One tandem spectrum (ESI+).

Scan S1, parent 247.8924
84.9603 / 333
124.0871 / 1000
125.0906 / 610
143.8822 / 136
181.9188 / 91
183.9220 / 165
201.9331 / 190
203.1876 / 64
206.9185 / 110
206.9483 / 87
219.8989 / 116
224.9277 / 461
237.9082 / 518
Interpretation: Reads as inorganic or metal-containing ion. Observed at 14.3 min.

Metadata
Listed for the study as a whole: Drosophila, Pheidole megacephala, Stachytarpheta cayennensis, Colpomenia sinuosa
Mass spectrometer: Q Exactive
Run details: latitude and longitude as deposited: 21.63 N, 158.04 W; extract: methanol-water (4:1); material: insect; method: C18 reverse phase, positive mode, Q Exactive
Data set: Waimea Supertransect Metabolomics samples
